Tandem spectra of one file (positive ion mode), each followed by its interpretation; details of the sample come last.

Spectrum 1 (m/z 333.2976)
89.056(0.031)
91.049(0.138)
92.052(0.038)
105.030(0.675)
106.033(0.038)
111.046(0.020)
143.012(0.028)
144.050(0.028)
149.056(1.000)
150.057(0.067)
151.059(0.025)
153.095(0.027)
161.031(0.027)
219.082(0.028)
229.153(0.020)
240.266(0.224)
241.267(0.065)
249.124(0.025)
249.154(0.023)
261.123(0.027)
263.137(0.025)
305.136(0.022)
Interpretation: Tentative composition C19H41O4+. A better scan would help confirm this. Much of the strong signal is not assigned to this ion. Elutes at 461 s.

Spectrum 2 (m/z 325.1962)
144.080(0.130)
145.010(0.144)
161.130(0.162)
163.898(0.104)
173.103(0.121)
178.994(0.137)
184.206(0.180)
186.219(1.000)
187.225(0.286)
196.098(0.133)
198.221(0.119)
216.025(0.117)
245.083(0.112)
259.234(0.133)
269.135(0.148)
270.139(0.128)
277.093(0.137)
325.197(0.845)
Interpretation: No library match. No formula scored well. Mass differences fit C4H8 to 269.135. Fragments with one fitting formula: 173.103 C6H13N4O2+. Elutes at 462 s.

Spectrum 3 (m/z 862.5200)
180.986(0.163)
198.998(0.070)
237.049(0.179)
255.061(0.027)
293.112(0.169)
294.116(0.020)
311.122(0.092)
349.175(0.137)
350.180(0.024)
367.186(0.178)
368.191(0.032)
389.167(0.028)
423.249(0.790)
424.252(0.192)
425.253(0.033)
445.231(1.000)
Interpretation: Tentative composition C40H82NO14P2+. This ion alone may not settle the call. Elutes at 465 s.

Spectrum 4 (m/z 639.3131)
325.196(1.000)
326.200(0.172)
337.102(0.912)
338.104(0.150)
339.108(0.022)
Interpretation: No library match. Tentative formulas, best first: C34H48NaO10+ 0.08. Elutes at 467 s.

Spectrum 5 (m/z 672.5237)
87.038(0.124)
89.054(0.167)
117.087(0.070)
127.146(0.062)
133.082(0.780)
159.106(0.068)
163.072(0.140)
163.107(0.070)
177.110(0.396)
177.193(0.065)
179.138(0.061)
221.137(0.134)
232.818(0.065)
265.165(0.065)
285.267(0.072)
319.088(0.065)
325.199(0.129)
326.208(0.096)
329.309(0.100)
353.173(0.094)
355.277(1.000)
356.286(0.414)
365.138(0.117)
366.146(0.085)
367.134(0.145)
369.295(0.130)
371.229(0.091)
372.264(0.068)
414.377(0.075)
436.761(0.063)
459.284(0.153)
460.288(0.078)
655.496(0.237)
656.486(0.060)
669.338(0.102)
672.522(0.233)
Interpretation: Tentative composition C34H74NO11+. A better scan would help confirm this. Much of the strong signal is not assigned to this ion. Elutes at 468 s.

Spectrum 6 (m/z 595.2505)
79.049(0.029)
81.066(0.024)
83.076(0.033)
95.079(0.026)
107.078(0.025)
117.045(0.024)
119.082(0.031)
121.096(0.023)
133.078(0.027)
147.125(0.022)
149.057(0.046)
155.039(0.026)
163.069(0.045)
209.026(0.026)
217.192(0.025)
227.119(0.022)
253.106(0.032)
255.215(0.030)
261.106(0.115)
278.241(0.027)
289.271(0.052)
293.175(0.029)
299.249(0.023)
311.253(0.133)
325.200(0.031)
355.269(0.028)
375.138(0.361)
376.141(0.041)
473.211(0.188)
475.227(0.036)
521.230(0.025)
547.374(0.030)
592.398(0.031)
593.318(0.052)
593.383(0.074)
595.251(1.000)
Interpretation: Tentative composition C31H40NaO10+. A better scan would help confirm this. Elutes at 473 s.

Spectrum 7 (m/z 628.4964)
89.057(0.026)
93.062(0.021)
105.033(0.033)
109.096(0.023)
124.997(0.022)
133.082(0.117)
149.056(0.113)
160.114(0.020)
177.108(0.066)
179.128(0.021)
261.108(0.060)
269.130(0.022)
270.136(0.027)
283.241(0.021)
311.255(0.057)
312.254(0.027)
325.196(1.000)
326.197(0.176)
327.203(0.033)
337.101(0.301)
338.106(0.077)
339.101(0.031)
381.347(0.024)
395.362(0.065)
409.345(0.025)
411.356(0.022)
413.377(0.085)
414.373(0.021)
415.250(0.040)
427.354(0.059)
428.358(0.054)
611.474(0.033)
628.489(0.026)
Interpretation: Tentative composition C32H70NO10+. Elutes at 473 s.

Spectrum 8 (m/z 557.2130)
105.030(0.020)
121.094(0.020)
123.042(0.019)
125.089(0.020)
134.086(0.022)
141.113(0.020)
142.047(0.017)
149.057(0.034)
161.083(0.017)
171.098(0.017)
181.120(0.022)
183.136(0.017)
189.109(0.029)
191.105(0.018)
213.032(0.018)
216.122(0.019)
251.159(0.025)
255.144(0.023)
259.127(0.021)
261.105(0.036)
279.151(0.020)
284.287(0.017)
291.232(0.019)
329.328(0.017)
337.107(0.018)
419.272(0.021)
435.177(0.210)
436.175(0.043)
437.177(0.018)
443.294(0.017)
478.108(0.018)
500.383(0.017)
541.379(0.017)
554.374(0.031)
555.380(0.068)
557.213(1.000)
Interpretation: Tentative composition C31H34NaO8+. A better scan would help confirm this. Elutes at 474 s.

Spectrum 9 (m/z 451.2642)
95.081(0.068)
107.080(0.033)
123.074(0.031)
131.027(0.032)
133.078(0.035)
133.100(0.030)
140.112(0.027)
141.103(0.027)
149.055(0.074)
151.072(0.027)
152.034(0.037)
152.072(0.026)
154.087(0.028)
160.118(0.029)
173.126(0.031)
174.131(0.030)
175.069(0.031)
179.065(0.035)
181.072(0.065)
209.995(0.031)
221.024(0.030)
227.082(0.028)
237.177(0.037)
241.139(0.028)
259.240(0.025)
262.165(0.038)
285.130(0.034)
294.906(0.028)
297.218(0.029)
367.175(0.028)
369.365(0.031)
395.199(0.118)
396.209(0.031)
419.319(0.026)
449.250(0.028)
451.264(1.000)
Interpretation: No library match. No formula scored well. Fragments with one fitting formula: 141.103 C7H13N2O+, 133.100 C10H13+. Elutes at 475 s.

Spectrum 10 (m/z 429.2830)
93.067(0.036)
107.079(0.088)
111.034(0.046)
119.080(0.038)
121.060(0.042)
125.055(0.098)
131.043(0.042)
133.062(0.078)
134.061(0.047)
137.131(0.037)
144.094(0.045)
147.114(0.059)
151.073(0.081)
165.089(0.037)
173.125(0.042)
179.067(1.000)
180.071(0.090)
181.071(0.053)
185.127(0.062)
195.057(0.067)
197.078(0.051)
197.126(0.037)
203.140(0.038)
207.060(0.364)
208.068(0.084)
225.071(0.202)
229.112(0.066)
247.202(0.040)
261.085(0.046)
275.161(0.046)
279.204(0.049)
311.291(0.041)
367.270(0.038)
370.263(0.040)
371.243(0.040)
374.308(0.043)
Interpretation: Tentative composition C23H41O7+. A better scan would help confirm this. Much of the strong signal is not assigned to this ion. Elutes at 476 s.

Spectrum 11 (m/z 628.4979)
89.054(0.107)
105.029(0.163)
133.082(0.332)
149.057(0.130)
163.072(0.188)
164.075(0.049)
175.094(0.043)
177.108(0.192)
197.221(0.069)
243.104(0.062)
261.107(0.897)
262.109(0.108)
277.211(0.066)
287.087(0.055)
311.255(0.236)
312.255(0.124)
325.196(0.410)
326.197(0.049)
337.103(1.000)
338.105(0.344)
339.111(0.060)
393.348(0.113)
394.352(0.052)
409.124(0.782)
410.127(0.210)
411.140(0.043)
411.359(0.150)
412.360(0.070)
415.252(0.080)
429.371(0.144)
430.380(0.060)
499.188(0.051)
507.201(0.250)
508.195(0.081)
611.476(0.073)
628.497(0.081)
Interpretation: Tentative composition C32H70NO10+. This spectrum alone may not be enough to confirm it. Much of the strong signal is not assigned to this ion. Elutes at 479 s.

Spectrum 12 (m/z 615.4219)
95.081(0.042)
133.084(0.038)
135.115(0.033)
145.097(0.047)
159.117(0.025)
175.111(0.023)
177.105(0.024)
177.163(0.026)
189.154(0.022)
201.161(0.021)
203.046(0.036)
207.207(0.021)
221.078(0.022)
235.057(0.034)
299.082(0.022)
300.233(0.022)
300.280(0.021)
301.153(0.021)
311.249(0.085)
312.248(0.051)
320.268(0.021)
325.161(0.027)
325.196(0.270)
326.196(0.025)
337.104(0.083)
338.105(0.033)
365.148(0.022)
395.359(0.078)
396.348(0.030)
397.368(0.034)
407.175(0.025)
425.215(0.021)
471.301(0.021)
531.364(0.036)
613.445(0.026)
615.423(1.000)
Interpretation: Tentative composition C35H60NaO7+. A better scan would help confirm this. Elutes at 481 s.

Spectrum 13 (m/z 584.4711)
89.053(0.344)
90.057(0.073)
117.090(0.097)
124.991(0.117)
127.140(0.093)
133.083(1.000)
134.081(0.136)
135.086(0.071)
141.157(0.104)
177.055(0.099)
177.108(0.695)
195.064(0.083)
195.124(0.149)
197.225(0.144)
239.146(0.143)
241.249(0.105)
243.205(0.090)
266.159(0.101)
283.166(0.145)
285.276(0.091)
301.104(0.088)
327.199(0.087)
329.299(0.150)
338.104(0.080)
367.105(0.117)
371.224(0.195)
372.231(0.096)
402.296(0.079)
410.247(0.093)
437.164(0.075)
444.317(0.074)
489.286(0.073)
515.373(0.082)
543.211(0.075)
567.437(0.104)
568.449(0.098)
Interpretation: Likely formula C30H62O9 ([M+NH4]+, ion C30H66NO9+). Much of the strong signal is not assigned to this ion. Elutes at 482 s.

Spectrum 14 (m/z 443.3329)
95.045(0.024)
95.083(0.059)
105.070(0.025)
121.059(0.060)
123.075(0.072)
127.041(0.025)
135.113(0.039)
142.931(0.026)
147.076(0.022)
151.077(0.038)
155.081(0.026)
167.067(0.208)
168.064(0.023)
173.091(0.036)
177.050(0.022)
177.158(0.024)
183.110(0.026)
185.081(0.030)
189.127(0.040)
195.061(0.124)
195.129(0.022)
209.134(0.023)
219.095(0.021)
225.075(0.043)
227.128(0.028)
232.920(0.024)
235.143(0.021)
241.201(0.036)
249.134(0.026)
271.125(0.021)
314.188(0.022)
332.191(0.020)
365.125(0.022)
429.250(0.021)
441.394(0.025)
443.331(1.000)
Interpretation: Tentative composition C23H48NaO6+. This ion alone may not settle the call. Elutes at 486 s.

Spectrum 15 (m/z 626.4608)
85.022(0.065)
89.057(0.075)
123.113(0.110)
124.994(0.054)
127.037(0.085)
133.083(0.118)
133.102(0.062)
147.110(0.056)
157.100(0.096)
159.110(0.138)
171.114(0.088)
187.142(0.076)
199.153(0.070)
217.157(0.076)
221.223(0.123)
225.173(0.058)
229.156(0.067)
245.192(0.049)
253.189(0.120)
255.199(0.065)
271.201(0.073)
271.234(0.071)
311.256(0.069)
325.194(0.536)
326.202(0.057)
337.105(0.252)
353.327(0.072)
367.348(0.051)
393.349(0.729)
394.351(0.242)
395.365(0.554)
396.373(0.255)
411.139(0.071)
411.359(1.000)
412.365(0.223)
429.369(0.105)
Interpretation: Tentative composition C35H64NO8+. A better scan would help confirm this. Elutes at 492 s.

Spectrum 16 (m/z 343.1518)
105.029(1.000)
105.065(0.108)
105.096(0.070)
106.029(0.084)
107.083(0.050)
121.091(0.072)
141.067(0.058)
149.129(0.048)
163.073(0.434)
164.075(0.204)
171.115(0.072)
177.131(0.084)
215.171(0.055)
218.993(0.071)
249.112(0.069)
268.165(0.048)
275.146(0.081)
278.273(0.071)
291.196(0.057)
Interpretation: The ion is C20H23O5+. Much of the strong signal is not assigned to this ion. Elutes at 494 s.

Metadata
Source: Homo sapiens
Acquired on: maXis
Study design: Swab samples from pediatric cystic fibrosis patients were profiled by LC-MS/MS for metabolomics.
Clinical group: pediatric cystic fibrosis
Method: maXis LC-MS/MS
Project: Pediatric CF samples
Accession: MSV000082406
